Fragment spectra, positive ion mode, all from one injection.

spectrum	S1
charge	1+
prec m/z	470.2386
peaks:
107.086/30 C8H11+
109.102/24 C8H13+
119.086/28 C9H11+
121.101/28
135.080/23
145.086/100
375.180/30 C21H27O6+ (C2H9NO3 lost)
403.172/29
421.189/32
435.201/44 C23H31O8+ (H2O + NH3 lost)
Result: Ion formula probably C23H36NO9+. This ion alone may not settle the call. Estimated probability 0.57. It comes off at 8.6 min.

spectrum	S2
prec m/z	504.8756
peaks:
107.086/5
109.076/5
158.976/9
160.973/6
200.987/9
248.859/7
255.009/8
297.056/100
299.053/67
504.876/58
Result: Small ions: 109.076 C6H9N2+, 107.086 C8H11+. It comes off at 8.5 min.

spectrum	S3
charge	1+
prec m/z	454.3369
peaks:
95.086/16 C7H11+
107.086/13 C8H11+
109.102/15 C8H13+
119.086/15 C9H11+
121.101/17
123.117/12 C9H15+
133.101/16
149.096/14 C10H13O+
199.169/100 C12H23O2+
405.235/14
Result: C22H48NO8+; most likely C22H44O8 as [M+NH4]+. No structure assigned. Likely class: Fatty Acyls. This scan alone may not settle the call. Estimated probability 0.89. It comes off at 10.0 min.
Possible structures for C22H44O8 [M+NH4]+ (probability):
CCCCCCCCCC(=O)OCCOCCOCCOCCOCCOCCO (0.40)
none of these (0.60)

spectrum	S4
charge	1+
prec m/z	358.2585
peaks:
81.070/10 C6H9+
86.097/100 C5H12N+
93.070/6 C7H9+
95.086/10 C7H11+
107.086/7 C8H11+
146.118/24 C7H16NO2+
149.133/15 C11H17+
280.226/8
298.238/66 C17H32NO3+ (C2H4O2 lost)
326.182/6
Result: C19H36NO5+; most likely C19H35NO5 as [M+H]+. No structure assigned. Likely class: Carboxylic acids and derivatives. Estimated probability 0.84. It comes off at 10.2 min.

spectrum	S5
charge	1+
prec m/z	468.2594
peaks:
95.086/38 C7H11+
107.086/37 C8H11+
119.086/32 C9H11+
121.101/38
133.101/33
211.060/100 C10H11O5+
373.204/36
401.197/35 C23H29O6+ (CH9NO2 lost)
419.214/46
433.227/32
Result: Ion formula probably C24H38NO8+. Estimated probability 0.54. It comes off at 9.4 min.

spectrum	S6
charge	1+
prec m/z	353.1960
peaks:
87.045/9 C4H7O2+
107.086/7 C8H11+
115.039/79 C5H7O3+
177.091/7 C11H13O2+
205.086/7 C12H13O3+
233.153/9 C15H21O2+
261.149/100 C16H21O3+ (C3H8O3 lost)
265.105/8
293.176/20 C17H25O4+ (C2H4O2 lost)
321.170/45 C18H25O5+ (CH4O lost)
Result: C19H29O6+; most likely C19H28O6 as [M+H]+. No structure assigned. Estimated probability 0.86. It comes off at 10.1 min.

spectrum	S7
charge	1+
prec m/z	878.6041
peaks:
81.071/3
89.060/14 C4H9O2+
95.086/6 C7H11+
133.086/11
133.101/4
155.072/4
161.096/6
203.108/4
227.201/100 C14H27O2+
231.102/4
Result: [M+NH4]+ of C42H84O17; probably CCCCCCCCCCCC(=O)OCCOCCOCCOCCOCCOCCOCCOCCOCCOCCOCCOCCOCCOCCOCCO or a near isomer. Likely class: Fatty Acyls. Estimated probability 0.72. It comes off at 10.4 min.
Possible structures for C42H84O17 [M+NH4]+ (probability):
CCCCCCCCCCCC(=O)OCCOCCOCCOCCOCCOCCOCCOCCOCCOCCOCCOCCOCCOCCOCCO (0.72)
none of these (0.28)

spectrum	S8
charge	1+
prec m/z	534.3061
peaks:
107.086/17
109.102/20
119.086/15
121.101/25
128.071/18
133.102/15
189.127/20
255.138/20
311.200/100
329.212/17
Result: Tentative formulas, best first: C29H44NO8+ 0.86. If C29H44NO8+: fragment formulas: 329.212 C21H29O3+, 311.200 C21H27O2+, 255.138 C17H19O2+, 189.127 C13H17O+, 119.086 C9H11+, 109.102 C8H13+, 107.086 C8H11+. It comes off at 10.4 min.

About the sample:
Source given for the study: environmental samples
Mass spectrometer: Q Exactive
Preparation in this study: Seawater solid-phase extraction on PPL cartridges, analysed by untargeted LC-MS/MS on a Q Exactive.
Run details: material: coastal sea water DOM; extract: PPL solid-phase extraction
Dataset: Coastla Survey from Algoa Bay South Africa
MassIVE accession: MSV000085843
